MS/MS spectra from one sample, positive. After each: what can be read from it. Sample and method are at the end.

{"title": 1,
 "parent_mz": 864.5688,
 "data": [[86.098,93],[99.116,26],[146.981,234,"C2H5NaO4P+"],[147.982,32],[148.993,26],[184.072,202],[185.076,34],[262.053,50],[577.520,46],[578.517,33],[599.503,127],[600.502,74],[681.511,31],[721.490,42],[723.494,255],[724.501,126],[725.513,34],[780.560,93],[781.553,106],[782.567,1000],[783.572,367],[784.572,93],[787.621,26],[804.556,28],[806.566,39],[808.595,71],[810.591,34],[864.566,93,"precursor"]]}
Annotation: Ion formula probably C46H84NNaO10P+. Another ion of the same compound would help confirm this. RT = 514 s

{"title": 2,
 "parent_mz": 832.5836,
 "data": [[86.097,26],[146.981,161,"C2H5NaO4P+"],[184.073,1000],[185.077,38],[627.534,31],[628.541,24],[649.518,158],[650.519,57],[773.508,142,"C43H75NaO8P+ loss of C3H9N"],[774.515,50],[775.527,22],[832.582,189,"precursor"]]}
Annotation: Ion formula probably C46H84NNaO8P+. Class: Glycerophospholipids. RT = 495 s

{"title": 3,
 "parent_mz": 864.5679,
 "data": [[81.077,24],[86.097,41,"C5H12N+"],[87.101,32],[146.981,203,"C2H5NaO4P+"],[149.138,21],[184.072,99],[575.493,24],[577.518,85],[578.526,29],[599.506,136,"C39H67O4+"],[600.504,67,"C33H72NNaO4P+"],[684.623,25],[721.483,22],[722.485,34],[723.495,187],[724.497,110],[725.498,63],[749.527,31],[780.555,38],[782.483,32],[782.566,1000],[783.567,450],[784.577,151],[785.571,42],[805.547,29],[808.588,51],[809.583,52],[864.575,22,"precursor"]]}
Annotation: Ion formula probably C46H84NNaO10P+. Another ion of the same compound would help confirm this. RT = 528 s

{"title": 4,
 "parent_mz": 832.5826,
 "data": [[86.098,20],[125.000,20],[146.982,183,"C2H5NaO4P+"],[184.073,1000],[185.078,70],[210.080,34],[262.047,20],[304.092,21],[505.350,23],[627.538,33],[649.518,136],[650.520,81],[773.509,157,"C43H75NaO8P+ loss of C3H9N"],[774.519,73],[832.582,258,"precursor"]]}
Annotation: Ion formula probably C46H84NNaO8P+. Class: Glycerophospholipids. RT = 480 s

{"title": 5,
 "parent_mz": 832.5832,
 "data": [[86.097,73,"C5H12N+"],[125.000,23],[146.982,134,"C2H5NaO4P+"],[184.073,1000],[185.076,68],[649.516,139],[650.521,76],[773.507,116,"C43H75NaO8P+ loss of C3H9N"],[774.510,61],[832.582,236,"precursor"]]}
Annotation: Ion formula probably C46H84NNaO8P+. Class: Glycerophospholipids. RT = 494 s

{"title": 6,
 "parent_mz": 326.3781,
 "data": [[86.095,23,"C5H12N+"],[94.075,16],[104.992,37],[121.018,17],[135.116,22],[155.014,17],[184.890,30],[186.222,252,"C12H28N+"],[187.229,23],[196.968,17],[229.153,20],[284.302,19],[326.377,1000,"precursor"]]}
Annotation: [M]+ of C22H48N; probably Didecyl-dimethylammonium, CCCCCCCCCC[N+](C)(C)CCCCCCCCCC or a near isomer. Class: Organonitrogen compounds. RT = 446 s.
Possible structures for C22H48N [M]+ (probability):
- Didecyl-dimethylammonium, CCCCCCCCCC[N+](C)(C)CCCCCCCCCC (34%)
- something else (66%)

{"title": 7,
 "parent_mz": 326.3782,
 "data": [[58.068,8],[98.984,9],[113.109,9],[118.086,8],[145.103,7],[165.129,10],[184.205,20,"C12H26N+"],[185.160,8],[185.208,9],[186.221,164,"C12H28N+"],[187.224,44],[200.073,9],[226.134,7],[238.047,7],[264.998,12],[266.001,7],[267.948,8],[310.312,9],[326.378,1000,"precursor"]]}
Annotation: Tentatively Didecyl-dimethylammonium, CCCCCCCCCC[N+](C)(C)CCCCCCCCCC or a related isomer (C22H48N, [M]+). Class: Organonitrogen compounds. RT = 444 s.
Possible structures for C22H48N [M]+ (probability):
- Didecyl-dimethylammonium, CCCCCCCCCC[N+](C)(C)CCCCCCCCCC (34%)
- decyl-dimethyl-(8-methylnonyl)azanium, CCCCCCCCCC[N+](C)(C)CCCCCCCC(C)C (4%)
- something else (62%)

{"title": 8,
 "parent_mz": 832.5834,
 "data": [[86.097,24],[146.982,166,"C2H5NaO4P+"],[184.073,1000],[185.077,57],[627.537,27],[649.517,134],[650.523,96],[651.527,33],[773.511,156,"C43H75NaO8P+ loss of C3H9N"],[774.512,85],[832.584,234,"precursor"]]}
Annotation: Ion formula probably C46H84NNaO8P+. Class: Glycerophospholipids. RT = 512 s

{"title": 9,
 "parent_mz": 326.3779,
 "data": [[121.014,91],[122.015,13],[123.011,10],[137.009,44],[139.005,8],[153.003,6],[184.207,10,"C12H26N+"],[186.221,200,"C12H28N+"],[187.224,23],[203.092,23],[219.089,10],[221.103,9],[285.170,10],[326.378,1000,"precursor"]]}
Annotation: [M]+ of C22H48N; probably Didecyl-dimethylammonium, CCCCCCCCCC[N+](C)(C)CCCCCCCCCC or a near isomer. Class: Organonitrogen compounds. A better scan would help confirm this. RT = 425 s.
Possible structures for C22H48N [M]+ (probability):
- Didecyl-dimethylammonium, CCCCCCCCCC[N+](C)(C)CCCCCCCCCC (27%)
- something else (73%)

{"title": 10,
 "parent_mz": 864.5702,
 "data": [[86.097,115,"C5H12N+"],[146.983,275,"C4H4O4P+"],[184.074,190],[239.237,27],[262.050,37],[478.336,26],[537.346,33],[577.520,105],[599.504,163],[600.508,52],[722.483,36],[723.494,264],[724.496,90],[725.501,27],[749.525,39],[760.592,31],[780.549,105],[781.554,101],[782.566,1000],[783.572,604],[784.575,81],[785.575,45],[805.509,28],[806.495,31],[806.568,56],[808.575,46,"C44H84NNaO8P+ loss of C2O2"],[810.594,36],[864.574,27,"precursor"]]}
Annotation: Ion formula probably C46H84NNaO10P+. Another ion of the same compound would help confirm this. RT = 512 s

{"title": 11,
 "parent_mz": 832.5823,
 "data": [[86.097,38],[125.000,23],[146.982,175,"C2H5NaO4P+"],[184.073,1000],[185.078,39],[627.533,37],[649.516,216],[650.518,92],[771.493,25],[773.508,140,"C43H75NaO8P+ loss of C3H9N"],[774.513,90],[775.515,24],[832.582,322,"precursor"]]}
Annotation: Ion formula probably C46H84NNaO8P+. Class: Glycerophospholipids. RT = 530 s

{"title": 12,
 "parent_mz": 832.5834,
 "data": [[86.097,37],[125.001,26],[146.982,112,"C2H5NaO4P+"],[184.073,1000],[185.078,121],[210.079,22],[500.318,27],[627.542,25],[649.516,109],[650.522,81],[773.505,139,"C43H75NaO8P+ loss of C3H9N"],[774.513,37],[832.584,208,"precursor"]]}
Annotation: Ion formula probably C46H84NNaO8P+. Class: Glycerophospholipids. RT = 478 s

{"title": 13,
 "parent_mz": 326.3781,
 "data": [[118.998,8],[121.014,119],[122.014,14],[123.011,6],[137.008,43],[138.009,8],[153.004,12],[155.000,6],[184.205,23,"C12H26N+"],[186.221,250,"C12H28N+"],[187.223,11],[203.092,23],[204.092,9],[219.086,11],[221.103,10],[285.170,7],[286.178,7],[326.378,1000,"precursor"]]}
Annotation: [M]+ of C22H48N; probably Didecyl-dimethylammonium, CCCCCCCCCC[N+](C)(C)CCCCCCCCCC or a near isomer. Class: Organonitrogen compounds. A better scan would help confirm this. RT = 426 s.
Possible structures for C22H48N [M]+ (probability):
- Didecyl-dimethylammonium, CCCCCCCCCC[N+](C)(C)CCCCCCCCCC (27%)
- something else (73%)

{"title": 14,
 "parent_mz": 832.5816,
 "data": [[86.098,31],[146.982,177,"C2H5NaO4P+"],[184.073,1000],[185.076,28],[627.533,40],[649.518,189],[650.519,88],[773.509,147,"C43H75NaO8P+ loss of C3H9N"],[774.511,78],[832.583,255,"precursor"]]}
Annotation: Ion formula probably C46H84NNaO8P+. Class: Glycerophospholipids. RT = 513 s

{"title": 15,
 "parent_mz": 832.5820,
 "data": [[86.098,26],[146.981,145,"C2H5NaO4P+"],[184.073,1000],[185.076,38],[627.533,30],[649.514,195],[650.521,77],[773.509,149,"C43H75NaO8P+ loss of C3H9N"],[774.512,52],[775.516,22],[832.581,241,"precursor"]]}
Annotation: Ion formula probably C46H84NNaO8P+. Class: Glycerophospholipids. RT = 515 s

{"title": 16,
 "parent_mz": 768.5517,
 "data": [[120.966,23],[146.981,78],[164.008,109],[184.073,1000,"C5H15NO4P+"],[185.076,39],[330.279,23],[341.303,63,"C21H41O3+"],[603.538,26],[604.542,23],[625.516,97],[626.521,55,"C37H73NO4P+"],[627.533,208,"C41H71O4+"],[628.537,78],[629.546,69,"C41H73O4+"],[630.552,40],[723.494,55,"C41H72O8P+ loss of C2H7N"],[724.495,22],[760.583,45],[761.593,27],[766.534,47],[768.541,21]]}
Annotation: Ion formula probably C43H79NO8P+. Class: Glycerophospholipids. RT = 532 s

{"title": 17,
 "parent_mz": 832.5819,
 "data": [[86.099,26],[146.983,114,"C4H4O4P+"],[184.073,1000],[185.077,61],[341.305,29],[627.535,25],[628.541,20],[649.517,169],[650.523,54],[651.520,29],[773.507,140,"C43H75NaO8P+ loss of C3H9N"],[774.517,51],[832.581,284,"precursor"]]}
Annotation: Ion formula probably C46H84NNaO8P+. Class: Glycerophospholipids. RT = 497 s

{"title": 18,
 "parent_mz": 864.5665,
 "data": [[86.098,37],[146.982,509,"C2H5NaO4P+"],[184.075,135,"C12H10NO+"],[262.049,31],[265.247,35],[526.321,29],[577.519,60],[578.517,45],[599.501,196],[600.509,47],[602.520,36],[721.482,28],[721.517,26],[722.489,29],[723.491,318],[724.499,181],[725.500,35],[780.546,59],[781.555,54],[782.566,1000],[783.569,584],[784.570,127],[785.566,27],[804.554,52],[808.582,81],[809.575,31],[810.599,33],[864.568,33,"precursor"]]}
Annotation: Ion formula probably C46H84NNaO10P+. Another ion of the same compound would help confirm this. RT = 530 s

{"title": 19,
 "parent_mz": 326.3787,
 "data": [[80.951,16],[129.047,14],[152.898,13],[169.134,11],[184.206,46,"C12H26N+"],[186.222,270,"C12H28N+"],[187.224,48],[223.978,11],[228.012,11],[326.378,1000,"precursor"]]}
Annotation: Tentatively Didecyl-dimethylammonium, CCCCCCCCCC[N+](C)(C)CCCCCCCCCC or a related isomer (C22H48N, [M]+). Class: Organonitrogen compounds. A better scan would help confirm this. RT = 445 s.
Possible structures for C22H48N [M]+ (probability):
- Didecyl-dimethylammonium, CCCCCCCCCC[N+](C)(C)CCCCCCCCCC (52%)
- something else (48%)

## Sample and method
Acquired on: impact
Run details: medium: Romling artificial sputum medium; run type: medium control; time: 72 h; setting: static 24-well plate, 37 C
Dataset: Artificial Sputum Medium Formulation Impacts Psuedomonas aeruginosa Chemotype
